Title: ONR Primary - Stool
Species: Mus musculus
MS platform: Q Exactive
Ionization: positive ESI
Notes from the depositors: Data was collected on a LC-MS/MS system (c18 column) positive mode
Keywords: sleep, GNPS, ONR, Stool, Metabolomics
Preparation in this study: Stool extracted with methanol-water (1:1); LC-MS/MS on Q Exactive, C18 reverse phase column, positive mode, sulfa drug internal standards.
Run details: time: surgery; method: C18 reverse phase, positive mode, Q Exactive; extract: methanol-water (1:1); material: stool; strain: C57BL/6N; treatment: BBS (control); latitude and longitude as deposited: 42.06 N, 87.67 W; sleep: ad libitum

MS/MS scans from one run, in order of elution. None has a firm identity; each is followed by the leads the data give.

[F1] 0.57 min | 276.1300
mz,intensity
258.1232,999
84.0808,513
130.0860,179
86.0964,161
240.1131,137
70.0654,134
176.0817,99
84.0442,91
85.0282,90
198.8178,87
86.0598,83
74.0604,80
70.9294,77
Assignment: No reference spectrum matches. No formula scored well. By mass alone: 130.0860 C6H12NO2+, 86.0964 C5H12N+, 86.0598 C4H8NO+, 85.0282 C4H5O2+, 84.0808 C5H10N+, 84.0442 C4H6NO+, 74.0604 C3H8NO+, 70.0654 C4H8N+. Commonly read as 86.0964 (leucine or isoleucine immonium), 84.0808 (lysine or pipecolate immonium), though other structures fit.

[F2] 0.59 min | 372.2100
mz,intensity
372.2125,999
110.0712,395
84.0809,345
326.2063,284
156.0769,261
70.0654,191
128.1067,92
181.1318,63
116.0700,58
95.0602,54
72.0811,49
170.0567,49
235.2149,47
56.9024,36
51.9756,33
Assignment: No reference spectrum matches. No formula scored well. By mass alone: 156.0769 C6H10N3O2+, 128.1067 C7H14NO+, 116.0700 C5H10NO2+, 110.0712 C5H8N3+, 95.0602 C5H7N2+, 84.0809 C5H10N+, 72.0811 C4H10N+, 70.0654 C4H8N+. Commonly read as 110.0712 (histidine immonium), 84.0809 (lysine or pipecolate immonium), 70.0654 (proline immonium), though other structures fit.

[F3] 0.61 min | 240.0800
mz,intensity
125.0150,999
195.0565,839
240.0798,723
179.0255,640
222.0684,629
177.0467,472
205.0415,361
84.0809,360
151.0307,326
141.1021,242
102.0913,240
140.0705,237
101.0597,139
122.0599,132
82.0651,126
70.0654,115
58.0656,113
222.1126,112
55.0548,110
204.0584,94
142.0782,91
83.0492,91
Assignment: Probably not a sample metabolite as such: calcium adduct ion, CaC12H17ONa+.

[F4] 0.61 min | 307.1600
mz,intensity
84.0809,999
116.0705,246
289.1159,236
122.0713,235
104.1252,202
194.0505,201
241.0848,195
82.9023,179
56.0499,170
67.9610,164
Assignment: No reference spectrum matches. No formula scored well. By mass alone: 122.0713 C6H8N3+, 116.0705 C5H10NO2+, 84.0809 C5H10N+, 56.0499 C3H6N+. Commonly read as 84.0809 (lysine or pipecolate immonium), though other structures fit.

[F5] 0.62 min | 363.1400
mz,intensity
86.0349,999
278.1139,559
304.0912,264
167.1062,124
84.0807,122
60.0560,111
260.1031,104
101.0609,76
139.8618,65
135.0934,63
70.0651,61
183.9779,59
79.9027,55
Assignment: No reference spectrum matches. No formula scored well. By mass alone: 84.0807 C5H10N+, 70.0651 C4H8N+.

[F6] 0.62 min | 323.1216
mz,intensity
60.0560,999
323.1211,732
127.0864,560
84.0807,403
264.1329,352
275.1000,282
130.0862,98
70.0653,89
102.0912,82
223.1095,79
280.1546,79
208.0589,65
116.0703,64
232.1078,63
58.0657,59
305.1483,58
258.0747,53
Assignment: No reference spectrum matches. No formula scored well. By mass alone: 130.0862 C6H12NO2+, 127.0864 C6H11N2O+, 116.0703 C5H10NO2+, 102.0912 C5H12NO+, 84.0807 C5H10N+, 70.0653 C4H8N+, 58.0657 C3H8N+. Commonly read as 84.0807 (lysine or pipecolate immonium), though other structures fit.

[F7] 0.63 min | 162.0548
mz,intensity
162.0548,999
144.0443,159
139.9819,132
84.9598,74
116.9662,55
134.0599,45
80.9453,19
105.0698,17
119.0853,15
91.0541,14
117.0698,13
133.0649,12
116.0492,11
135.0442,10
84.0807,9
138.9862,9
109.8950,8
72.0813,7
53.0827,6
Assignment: Ion formula C9H8NO2+; adduct and structure open. May be an in-source fragment.

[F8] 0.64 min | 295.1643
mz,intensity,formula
295.1647,999,C15H23N2O4+ precursor
84.0809,390,C5H10N+
70.0654,275,C4H8N+
101.0595,147,C5H9O2+
72.0810,101,C4H10N+
195.1125,99,C10H15N2O2+
149.1070,93,C9H13N2+
120.0806,86,C8H10N+
277.1180,83,
205.1337,79,C12H17N2O+
177.1023,67,C10H13N2O+
265.1539,66,C14H21N2O3+
204.2424,66,
227.1095,65,
133.8379,63,
81.0504,60,
51.9023,52,
87.8683,50,
Assignment: Ion formula probably C15H23N2O4+. This scan alone may not settle the call.

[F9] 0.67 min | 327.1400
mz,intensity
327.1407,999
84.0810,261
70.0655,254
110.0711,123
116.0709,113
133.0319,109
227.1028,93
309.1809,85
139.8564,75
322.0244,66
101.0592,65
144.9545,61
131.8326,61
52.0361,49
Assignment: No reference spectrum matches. No formula scored well. By mass alone: 116.0709 C5H10NO2+, 110.0711 C5H8N3+, 84.0810 C5H10N+, 70.0655 C4H8N+. Commonly read as 110.0711 (histidine immonium), 84.0810 (lysine or pipecolate immonium), 70.0655 (proline immonium), though other structures fit.

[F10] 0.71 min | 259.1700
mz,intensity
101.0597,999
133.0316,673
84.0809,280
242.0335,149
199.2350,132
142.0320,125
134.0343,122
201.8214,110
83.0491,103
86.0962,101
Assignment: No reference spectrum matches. No formula scored well. By mass alone: 101.0597 C5H9O2+, 86.0962 C5H12N+, 84.0809 C5H10N+, 83.0491 C5H7O+. Commonly read as 84.0809 (lysine or pipecolate immonium), though other structures fit.

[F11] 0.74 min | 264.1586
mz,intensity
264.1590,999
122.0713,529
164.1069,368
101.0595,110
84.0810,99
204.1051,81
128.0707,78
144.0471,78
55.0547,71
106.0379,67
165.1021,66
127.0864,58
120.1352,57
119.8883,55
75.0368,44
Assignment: Ion formula probably C15H22NO3+.

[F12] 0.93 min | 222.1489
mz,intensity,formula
124.0756,999,C7H10NO+
101.0600,224,C5H9O2+
161.1081,203,
207.1131,179,
55.0548,124,C4H7+
84.0810,109,C5H10N+
100.9001,89,
58.9360,78,
Assignment: Ion formula probably C13H20NO2+.

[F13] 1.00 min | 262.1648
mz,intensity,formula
202.1436,999,C10H20NO3+
86.0964,311,C5H12N+
262.1646,271,C12H24NO5+ precursor
132.1021,149,C6H14NO2+
72.0445,60,C3H6NO+
84.0445,60,C4H6NO+
203.1490,56,
236.0020,42,
184.1338,39,
174.9045,38,
50.9699,30,
Assignment: Likely formula C12H23NO5 ([M+H]+, ion C12H24NO5+).

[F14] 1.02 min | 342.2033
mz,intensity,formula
342.2026,999,C16H28N3O5+ precursor
110.0713,460,C5H8N3+
296.1956,371,C15H26N3O3+
302.3445,89,
95.0606,83,C5H7N2+
160.9173,77,
160.8938,77,
291.8163,77,
232.1088,70,C14H16O3+•
156.0762,69,C6H10N3O2+
173.1797,64,
Assignment: Likely formula C16H27N3O5 ([M+H]+, ion C16H28N3O5+). Class: Carboxylic acids and derivatives.
Ranked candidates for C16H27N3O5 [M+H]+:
  O=C(CC(O)CCCCCCCO)NC(Cc1cnc[nH]1)C(=O)O (in silico): 0.16
  something else: 0.84

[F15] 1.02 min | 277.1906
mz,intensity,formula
206.1174,999,C12H16NO2+
277.1905,695,C16H25N2O2+ precursor
107.0489,109,C7H7O+
93.0670,74,
241.8788,64,
138.0421,63,
70.1036,62,
104.1076,59,C5H14NO+
64.0204,55,
Assignment: Ion formula probably C16H25N2O2+.
Ranked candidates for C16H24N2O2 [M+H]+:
  2-(4-methoxyphenyl)-N-(3-pyrrolidin-1-ylpropyl)acetamide, COc1ccc(CC(=O)NCCCN2CCCC2)cc1: 0.17
  something else: 0.83

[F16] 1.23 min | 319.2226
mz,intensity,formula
84.0808,999,C5H10N+
130.0860,694,C6H12NO2+
319.2216,531,C15H31N2O5+ precursor
190.1432,78,C9H20NO3+
128.0707,63,C6H10NO2+
116.9241,58,
248.9121,54,
127.1227,54,C7H15N2+
70.0656,52,C4H8N+
176.9495,49,
Assignment: Likely formula C15H30N2O5 ([M+H]+, ion C15H31N2O5+). Class: Carboxylic acids and derivatives.
Ranked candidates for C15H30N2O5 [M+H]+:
  Pegvaliase, COCCOCCCCCC(=O)NCCCCC(N)C(=O)O: 0.35
  something else: 0.65

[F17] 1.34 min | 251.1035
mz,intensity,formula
233.0919,999,C12H13N2O3+
251.1033,753,C12H15N2O4+ precursor
232.9281,345,
207.0760,322,C10H11N2O3+
205.0973,133,C11H13N2O2+
123.0912,129,C7H11N2+
84.0810,116,C5H10N+
178.0061,95,
92.9797,86,
237.7477,83,
99.1299,83,
Assignment: Likely formula C12H14N2O4 ([M+H]+, ion C12H15N2O4+).

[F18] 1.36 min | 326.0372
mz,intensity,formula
326.0380,999,C11H12N5O3S2+ precursor
308.0268,769,C11H10N5O2S2+
247.1191,598,
233.0368,509,
110.0713,465,C5H8N3+
70.0654,418,C4H8N+
261.0303,404,
95.0604,373,C5H7N2+
246.0440,292,C10H8N5OS+
152.0943,155,C8H12N2O+•
84.0808,152,
156.0771,144,
260.0234,133,C10H6N5O2S+
112.0867,117,
96.0443,108,C5H6NO+
233.1036,91,
Assignment: Likely Urothion, CSc1c(C(O)CO)sc2nc3nc(N)[nH]c(=O)c3nc12 (C11H11N5O3S2, [M+H]+).
Ranked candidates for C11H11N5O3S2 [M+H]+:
  Urothion, CSc1c(C(O)CO)sc2nc3nc(N)[nH]c(=O)c3nc12: 0.74
  something else: 0.26

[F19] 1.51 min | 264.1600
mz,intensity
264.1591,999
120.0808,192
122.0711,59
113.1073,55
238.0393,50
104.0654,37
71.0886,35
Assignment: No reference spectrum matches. No formula scored well. By mass alone: 120.0808 C8H10N+, 113.1073 C6H13N2+. Commonly read as 120.0808 (phenylalanine immonium), though other structures fit.

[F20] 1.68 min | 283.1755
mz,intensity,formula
89.0597,999,C4H9O2+
133.0860,327,C6H13O3+
238.1916,184,
82.0654,70,
264.0175,70,
114.0912,61,
265.0217,60,
234.2838,50,
270.3317,45,
84.0809,44,
119.1489,42,
175.9366,42,
61.9280,38,
70.0263,36,
Assignment: Tentatively Hexaethylene glycol, OCCOCCOCCOCCOCCOCCO or a related isomer (C12H26O7, [M+H]+). This scan alone may not settle the call.
Ranked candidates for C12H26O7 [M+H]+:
  Hexaethylene glycol, OCCOCCOCCOCCOCCOCCO: 0.46
  COC(COCCOCCOCCOCCO)OC: 0.03
  something else: 0.51

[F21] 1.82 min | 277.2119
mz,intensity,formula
174.1489,999,C9H20NO2+
156.1384,617,C9H18NO+
277.2120,305,C13H29N2O4+ precursor
186.0909,98,
84.0810,92,C5H10N+
62.0604,81,C2H8NO+
102.8858,71,
246.1272,70,
Assignment: Ion formula probably C13H29N2O4+.

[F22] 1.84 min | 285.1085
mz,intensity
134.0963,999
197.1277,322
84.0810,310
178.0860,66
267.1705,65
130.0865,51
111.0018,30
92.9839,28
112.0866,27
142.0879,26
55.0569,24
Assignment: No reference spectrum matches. Formula candidates: C12H17N2O6+ (score 0.23, explains 71%). By mass alone: 130.0865 C6H12NO2+, 84.0810 C5H10N+. Commonly read as 84.0810 (lysine or pipecolate immonium), though other structures fit.
